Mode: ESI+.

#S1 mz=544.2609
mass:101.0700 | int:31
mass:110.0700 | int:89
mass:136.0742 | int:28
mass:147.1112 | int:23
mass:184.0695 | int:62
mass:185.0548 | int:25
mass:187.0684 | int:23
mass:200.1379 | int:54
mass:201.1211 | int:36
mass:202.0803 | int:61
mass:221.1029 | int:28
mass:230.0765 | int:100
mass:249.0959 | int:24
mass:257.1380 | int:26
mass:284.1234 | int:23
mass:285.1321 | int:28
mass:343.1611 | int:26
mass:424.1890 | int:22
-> Small ions: 147.1112 C6H15N2O2+, 101.0700 C4H9N2O+. Elutes at 147 s.

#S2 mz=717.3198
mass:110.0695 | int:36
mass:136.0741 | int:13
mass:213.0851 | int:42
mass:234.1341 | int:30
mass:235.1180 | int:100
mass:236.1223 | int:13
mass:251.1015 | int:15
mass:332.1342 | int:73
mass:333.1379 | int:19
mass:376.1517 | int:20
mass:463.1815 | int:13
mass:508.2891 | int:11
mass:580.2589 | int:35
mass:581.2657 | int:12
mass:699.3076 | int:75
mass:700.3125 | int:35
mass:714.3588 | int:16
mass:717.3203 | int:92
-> Neutral losses: H2O to 699.3076. Small ions: 110.0695 C5H8N3+. Tentative formulas, best first: C36H49N2O13+, score 0.14; C37H45N6O9+, score 0.10. Elutes at 147 s.

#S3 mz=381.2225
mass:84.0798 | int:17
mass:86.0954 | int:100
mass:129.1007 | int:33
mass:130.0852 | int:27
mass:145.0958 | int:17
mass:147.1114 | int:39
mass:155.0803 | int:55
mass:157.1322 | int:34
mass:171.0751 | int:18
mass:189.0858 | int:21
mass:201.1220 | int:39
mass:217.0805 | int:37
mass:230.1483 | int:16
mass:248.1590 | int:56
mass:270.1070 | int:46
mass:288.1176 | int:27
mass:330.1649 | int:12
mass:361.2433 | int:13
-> Small ions: 86.0954 C5H12N+, 84.0798 C5H10N+. Elutes at 148 s.

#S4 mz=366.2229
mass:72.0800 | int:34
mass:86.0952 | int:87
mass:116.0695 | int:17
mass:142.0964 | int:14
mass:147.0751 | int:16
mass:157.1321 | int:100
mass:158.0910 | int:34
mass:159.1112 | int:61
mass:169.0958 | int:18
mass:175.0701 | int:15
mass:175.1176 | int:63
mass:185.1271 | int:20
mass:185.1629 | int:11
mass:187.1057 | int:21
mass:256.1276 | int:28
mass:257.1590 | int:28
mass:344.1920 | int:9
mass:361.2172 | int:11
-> Small ions: 116.0695 C5H10NO2+, 86.0952 C5H12N+, 72.0800 C4H10N+. Elutes at 151 s.

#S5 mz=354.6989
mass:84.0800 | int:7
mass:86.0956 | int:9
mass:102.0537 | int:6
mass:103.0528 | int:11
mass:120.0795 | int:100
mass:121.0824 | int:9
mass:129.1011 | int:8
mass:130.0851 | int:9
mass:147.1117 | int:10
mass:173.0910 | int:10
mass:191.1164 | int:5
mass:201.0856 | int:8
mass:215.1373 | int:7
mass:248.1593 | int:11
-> Small ions: 103.0528 C8H7+, 102.0537 C4H8NO2+, 86.0956 C5H12N+, 84.0800 C5H10N+. Elutes at 152 s.

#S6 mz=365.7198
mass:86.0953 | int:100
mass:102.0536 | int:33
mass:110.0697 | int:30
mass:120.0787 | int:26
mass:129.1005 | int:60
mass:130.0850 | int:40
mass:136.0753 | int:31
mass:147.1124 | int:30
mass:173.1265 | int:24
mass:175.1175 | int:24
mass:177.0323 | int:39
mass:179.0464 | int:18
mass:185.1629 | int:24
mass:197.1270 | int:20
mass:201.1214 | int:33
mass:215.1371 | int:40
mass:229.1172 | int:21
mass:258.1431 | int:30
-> Small ions: 136.0753 C8H10NO+, 110.0697 C5H8N3+, 102.0536 C4H8NO2+, 86.0953 C5H12N+. Elutes at 157 s.

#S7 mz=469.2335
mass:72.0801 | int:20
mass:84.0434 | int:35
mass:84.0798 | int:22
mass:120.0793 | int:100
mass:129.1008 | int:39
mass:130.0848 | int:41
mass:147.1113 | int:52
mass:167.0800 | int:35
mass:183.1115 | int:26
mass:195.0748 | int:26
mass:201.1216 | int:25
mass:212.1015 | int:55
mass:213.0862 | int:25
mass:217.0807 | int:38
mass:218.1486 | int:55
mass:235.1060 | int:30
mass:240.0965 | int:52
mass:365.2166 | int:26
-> Small ions: 84.0798 C5H10N+, 84.0434 C4H6NO+, 72.0801 C4H10N+. Elutes at 160 s.

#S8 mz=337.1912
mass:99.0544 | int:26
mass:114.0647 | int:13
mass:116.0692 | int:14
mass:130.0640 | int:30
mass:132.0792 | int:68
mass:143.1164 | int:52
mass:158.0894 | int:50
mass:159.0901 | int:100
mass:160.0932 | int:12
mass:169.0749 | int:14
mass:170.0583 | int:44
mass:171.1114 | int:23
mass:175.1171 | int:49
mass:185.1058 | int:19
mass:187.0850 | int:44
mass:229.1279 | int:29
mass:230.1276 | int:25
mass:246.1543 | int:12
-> Small ions: 159.0901 C10H11N2+, 132.0792 C9H10N+, 130.0640 C9H8N+, 116.0692 C5H10NO2+, 114.0647 C4H8N3O+, 99.0544 C4H7N2O+. Elutes at 161 s.

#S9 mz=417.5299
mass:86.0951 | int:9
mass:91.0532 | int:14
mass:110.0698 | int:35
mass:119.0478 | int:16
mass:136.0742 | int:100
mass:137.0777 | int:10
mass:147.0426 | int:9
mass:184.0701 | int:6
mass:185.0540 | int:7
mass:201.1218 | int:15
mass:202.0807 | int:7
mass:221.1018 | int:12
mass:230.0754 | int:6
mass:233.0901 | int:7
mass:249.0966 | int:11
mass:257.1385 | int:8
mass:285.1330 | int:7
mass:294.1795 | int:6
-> Small ions: 110.0698 C5H8N3+, 91.0532 C7H7+, 86.0951 C5H12N+. Elutes at 161 s.

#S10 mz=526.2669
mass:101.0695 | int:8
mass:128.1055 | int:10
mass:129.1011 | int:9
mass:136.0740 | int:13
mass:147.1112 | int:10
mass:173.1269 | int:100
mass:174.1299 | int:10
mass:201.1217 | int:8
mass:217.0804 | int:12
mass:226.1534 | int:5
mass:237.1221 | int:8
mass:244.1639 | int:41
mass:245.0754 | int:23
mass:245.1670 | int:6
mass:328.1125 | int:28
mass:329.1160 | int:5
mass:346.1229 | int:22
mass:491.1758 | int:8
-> Small ions: 147.1112 C6H15N2O2+, 101.0695 C4H9N2O+. Elutes at 162 s.

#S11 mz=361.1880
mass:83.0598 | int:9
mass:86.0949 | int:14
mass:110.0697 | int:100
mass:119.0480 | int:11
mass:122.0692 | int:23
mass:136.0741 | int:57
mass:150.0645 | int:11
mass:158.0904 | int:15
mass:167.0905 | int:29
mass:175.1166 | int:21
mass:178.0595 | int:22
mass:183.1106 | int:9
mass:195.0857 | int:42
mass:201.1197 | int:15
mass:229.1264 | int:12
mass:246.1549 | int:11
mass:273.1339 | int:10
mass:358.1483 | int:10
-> Small ions: 158.0904 C6H12N3O2+, 110.0697 C5H8N3+, 86.0949 C5H12N+, 83.0598 C4H7N2+. Tentative formulas, best first: C15H29N4O4S+, score 0.09. Elutes at 166 s.

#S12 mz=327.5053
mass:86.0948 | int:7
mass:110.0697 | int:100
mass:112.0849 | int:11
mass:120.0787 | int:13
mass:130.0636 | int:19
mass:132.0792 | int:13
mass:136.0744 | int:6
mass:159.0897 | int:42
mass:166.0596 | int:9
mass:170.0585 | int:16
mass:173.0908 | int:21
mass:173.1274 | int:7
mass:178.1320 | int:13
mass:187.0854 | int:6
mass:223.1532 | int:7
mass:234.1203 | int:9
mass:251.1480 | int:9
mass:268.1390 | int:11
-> Small ions: 110.0697 C5H8N3+, 86.0948 C5H12N+. Elutes at 169 s.

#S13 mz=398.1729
mass:72.0794 | int:9 | assignment:C4H10N+
mass:86.0954 | int:24 | assignment:C5H12N+
mass:110.0701 | int:16 | assignment:C5H8N3+
mass:120.0792 | int:100
mass:121.0812 | int:10
mass:129.1006 | int:23 | assignment:C6H13N2O+
mass:130.0846 | int:12 | assignment:C6H12NO2+
mass:136.0745 | int:22 | assignment:C8H10NO+
mass:147.1111 | int:13 | assignment:C6H15N2O2+
mass:158.0952 | int:12 | assignment:C11H12N+
mass:176.1044 | int:16 | assignment:C11H14NO+
mass:183.1095 | int:11
mass:199.1769 | int:9
mass:201.1230 | int:28 | assignment:C12H15N3+•
mass:221.1270 | int:51 | assignment:C12H17N2O2+
mass:239.1474 | int:9
mass:244.1620 | int:18 | assignment:C11H22N3O3+
mass:332.1908 | int:9
-> [M+H]+ of C18H27N3O5S; a weak lead is Thr-Phe-Met, CSCCC(NC(=O)C(Cc1ccccc1)NC(=O)C(N)C(C)O)C(=O)O or something close to it. Elutes at 169 s.
Possible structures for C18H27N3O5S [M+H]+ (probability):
- 0.61 Thr-Phe-Met, CSCCC(NC(=O)C(Cc1ccccc1)NC(=O)C(N)C(C)O)C(=O)O
- 0.39 none of these

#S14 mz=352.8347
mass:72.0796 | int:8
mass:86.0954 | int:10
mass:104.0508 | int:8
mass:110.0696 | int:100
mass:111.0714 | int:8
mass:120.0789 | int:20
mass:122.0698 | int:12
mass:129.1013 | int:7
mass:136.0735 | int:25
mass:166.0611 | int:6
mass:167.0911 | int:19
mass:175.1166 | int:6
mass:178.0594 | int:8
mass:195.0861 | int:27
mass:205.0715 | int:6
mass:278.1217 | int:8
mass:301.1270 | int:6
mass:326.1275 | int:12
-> Small ions: 110.0696 C5H8N3+, 86.0954 C5H12N+, 72.0796 C4H10N+. Elutes at 169 s.

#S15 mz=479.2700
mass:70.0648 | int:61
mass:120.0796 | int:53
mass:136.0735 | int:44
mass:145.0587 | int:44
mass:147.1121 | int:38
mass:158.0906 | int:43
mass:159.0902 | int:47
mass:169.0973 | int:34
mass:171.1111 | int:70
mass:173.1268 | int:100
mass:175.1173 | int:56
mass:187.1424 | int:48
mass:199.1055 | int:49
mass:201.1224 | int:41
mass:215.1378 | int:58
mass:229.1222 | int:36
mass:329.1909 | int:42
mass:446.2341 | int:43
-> Small ions: 159.0902 C10H11N2+, 145.0587 C5H9N2O3+, 70.0648 C4H8N+. Elutes at 172 s.

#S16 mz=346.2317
mass:74.0593 | int:5 | assignment:C3H8NO+
mass:86.0953 | int:22 | assignment:C5H12N+
mass:101.0696 | int:12 | assignment:C4H9N2O+
mass:142.1207 | int:15 | assignment:C8H16NO+
mass:143.1164 | int:10 | assignment:C7H15N2O+
mass:169.1318 | int:4
mass:187.1422 | int:100 | assignment:C9H19N2O2+
mass:188.1454 | int:8
mass:215.1369 | int:3
mass:245.1839 | int:4
-> [M+H]+ of C16H31N3O5; a weak lead is Thr-Leu-Ile, CCC(C)C(NC(=O)C(CC(C)C)NC(=O)C(N)C(C)O)C(=O)O or something close to it. Class: Polypeptides. Elutes at 174 s.
Possible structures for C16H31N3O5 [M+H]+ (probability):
- 0.10 Thr-Ile-Leu, CCC(C)C(NC(=O)C(N)C(C)O)C(=O)NC(CC(C)C)C(=O)O
- 0.08 Thr-Ile-Ile, CCC(C)C(NC(=O)C(NC(=O)C(N)C(C)O)C(C)CC)C(=O)O
- 0.05 Thr-Leu-Ile, CCC(C)C(NC(=O)C(CC(C)C)NC(=O)C(N)C(C)O)C(=O)O
- 0.04 Thr-Leu-Leu, CC(C)CC(NC(=O)C(CC(C)C)NC(=O)C(N)C(C)O)C(=O)O
- 0.73 none of these

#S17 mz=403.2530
mass:83.0590 | int:12 | assignment:C4H7N2+
mass:86.0955 | int:33 | assignment:C5H12N+
mass:104.0505 | int:12
mass:110.0694 | int:100 | assignment:C5H8N3+
mass:122.0699 | int:19 | assignment:C6H8N3+
mass:131.0799 | int:15 | assignment:C5H11N2O2+
mass:136.0738 | int:28 | assignment:C8H10NO+
mass:158.0909 | int:13 | assignment:C6H12N3O2+
mass:166.0597 | int:12 | assignment:C7H8N3O2+
mass:167.0917 | int:32 | assignment:C7H11N4O+
mass:175.1174 | int:25 | assignment:C6H15N4O2+
mass:178.0584 | int:20 | assignment:C8H8N3O2+
mass:195.0858 | int:48
mass:201.1212 | int:16 | assignment:C9H17N2O3+
mass:239.1139 | int:17 | assignment:C12H17NO4+•
mass:251.1504 | int:13 | assignment:C14H21NO3+•
mass:267.1074 | int:15
mass:345.2209 | int:14
-> C18H35N4O6+; most likely C18H34N4O6 as [M+H]+. No structure assigned. A better scan would help confirm this. Elutes at 177 s.

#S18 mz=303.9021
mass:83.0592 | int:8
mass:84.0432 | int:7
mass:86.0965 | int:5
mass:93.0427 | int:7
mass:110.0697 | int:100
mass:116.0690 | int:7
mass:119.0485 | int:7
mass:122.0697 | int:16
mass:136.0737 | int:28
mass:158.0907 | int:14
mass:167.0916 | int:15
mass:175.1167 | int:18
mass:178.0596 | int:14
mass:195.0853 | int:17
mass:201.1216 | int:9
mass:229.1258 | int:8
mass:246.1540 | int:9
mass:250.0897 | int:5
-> Small ions: 86.0965 C5H12N+, 84.0432 C4H6NO+, 83.0592 C4H7N2+. Elutes at 178 s.

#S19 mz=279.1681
mass:86.0945 | int:15 | assignment:C5H12N+
mass:103.0535 | int:6 | assignment:C8H7+
mass:110.0696 | int:11
mass:120.0789 | int:100
mass:121.0823 | int:5
mass:130.0628 | int:5 | assignment:C9H8N+
mass:132.0765 | int:3
mass:159.0903 | int:5 | assignment:C10H11N2+
mass:166.0872 | int:4
mass:170.0582 | int:4
-> [M+H]+ of C15H22N2O3; a weak lead is 2-[[(2S)-2-amino-3-phenylpropanoyl]amino]hexanoic acid, CCCCC(NC(=O)C(N)Cc1ccccc1)C(=O)O or something close to it. Elutes at 178 s.

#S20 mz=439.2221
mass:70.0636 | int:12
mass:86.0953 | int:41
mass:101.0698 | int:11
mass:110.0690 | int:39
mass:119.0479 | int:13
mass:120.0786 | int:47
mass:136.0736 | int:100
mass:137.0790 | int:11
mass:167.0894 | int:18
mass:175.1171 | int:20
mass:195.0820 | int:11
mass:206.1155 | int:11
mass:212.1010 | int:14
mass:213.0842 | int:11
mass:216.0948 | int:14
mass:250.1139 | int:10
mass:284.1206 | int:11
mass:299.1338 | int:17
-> Small ions: 101.0698 C4H9N2O+, 86.0953 C5H12N+, 70.0636 C4H8N+. Elutes at 183 s.

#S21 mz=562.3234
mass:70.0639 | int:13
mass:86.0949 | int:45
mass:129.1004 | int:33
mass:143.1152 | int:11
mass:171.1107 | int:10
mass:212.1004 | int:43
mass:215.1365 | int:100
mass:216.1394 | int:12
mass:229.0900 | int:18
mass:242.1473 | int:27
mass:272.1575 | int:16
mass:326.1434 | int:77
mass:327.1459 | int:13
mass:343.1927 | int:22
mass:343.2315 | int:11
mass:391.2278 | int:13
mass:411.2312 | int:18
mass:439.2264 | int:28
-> Small ions: 86.0949 C5H12N+, 70.0639 C4H8N+. Elutes at 190 s.

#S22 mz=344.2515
mass:72.0793 | int:20 | assignment:C4H10N+
mass:84.0805 | int:4
mass:86.0948 | int:100 | assignment:C5H12N+
mass:87.0989 | int:6
mass:120.0784 | int:7
mass:132.1004 | int:4 | assignment:C6H14NO2+
mass:185.1625 | int:41 | assignment:C10H21N2O+
mass:199.1774 | int:23 | assignment:C11H23N2O+
mass:213.1553 | int:4
mass:231.1670 | int:8 | assignment:C11H23N2O3+
mass:245.1847 | int:11 | assignment:C12H25N2O3+ loss of C5H9NO
-> [M+H]+ of C17H33N3O4; a weak lead is Val-Leu-Ile, CCC(C)C(NC(=O)C(CC(C)C)NC(=O)C(N)C(C)C)C(=O)O or something close to it. Elutes at 190 s.
Possible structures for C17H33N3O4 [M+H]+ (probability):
- 0.06 Val-Ile-Ile, CCC(C)C(NC(=O)C(NC(=O)C(N)C(C)C)C(C)CC)C(=O)O
- 0.04 Val-Ile-Leu, CCC(C)C(NC(=O)C(N)C(C)C)C(=O)NC(CC(C)C)C(=O)O
- 0.03 Val-Leu-Ile, CCC(C)C(NC(=O)C(CC(C)C)NC(=O)C(N)C(C)C)C(=O)O
- 0.87 none of these

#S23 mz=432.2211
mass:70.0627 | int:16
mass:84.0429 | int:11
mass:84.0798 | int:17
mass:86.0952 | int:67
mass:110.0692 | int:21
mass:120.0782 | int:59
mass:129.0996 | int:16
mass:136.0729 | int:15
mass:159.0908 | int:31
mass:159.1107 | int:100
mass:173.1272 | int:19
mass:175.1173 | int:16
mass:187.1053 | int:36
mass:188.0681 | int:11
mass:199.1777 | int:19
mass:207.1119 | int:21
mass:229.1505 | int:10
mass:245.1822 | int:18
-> Small ions: 86.0952 C5H12N+, 84.0798 C5H10N+, 84.0429 C4H6NO+. Elutes at 198 s.

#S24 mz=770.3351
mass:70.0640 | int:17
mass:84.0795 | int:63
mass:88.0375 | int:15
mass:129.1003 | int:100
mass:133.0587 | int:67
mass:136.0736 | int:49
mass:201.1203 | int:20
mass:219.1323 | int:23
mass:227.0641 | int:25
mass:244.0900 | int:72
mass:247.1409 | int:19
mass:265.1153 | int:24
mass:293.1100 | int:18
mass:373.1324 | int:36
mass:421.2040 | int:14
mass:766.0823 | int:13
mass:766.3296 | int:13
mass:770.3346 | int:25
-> Small ions: 88.0375 C3H6NO2+, 84.0795 C5H10N+, 70.0640 C4H8N+. Elutes at 204 s.

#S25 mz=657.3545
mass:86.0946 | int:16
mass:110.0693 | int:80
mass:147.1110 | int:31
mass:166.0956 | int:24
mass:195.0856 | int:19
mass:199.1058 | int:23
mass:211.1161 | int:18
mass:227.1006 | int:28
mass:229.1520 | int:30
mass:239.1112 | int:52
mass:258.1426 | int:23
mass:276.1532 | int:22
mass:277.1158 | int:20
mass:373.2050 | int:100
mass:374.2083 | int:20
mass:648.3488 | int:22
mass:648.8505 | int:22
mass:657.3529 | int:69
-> Small ions: 147.1110 C6H15N2O2+, 86.0946 C5H12N+. Elutes at 207 s.

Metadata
Source: Mus musculus
Mass spectrometer: maXis
Treatment: Salmonella infection
Time: day 15
Method: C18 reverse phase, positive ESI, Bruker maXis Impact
Material: feces
Sex: female
Health: unhealthy (Salmonella infected)
Extract: 50% methanol
Dataset: SEED - Mouse Fecal Samples
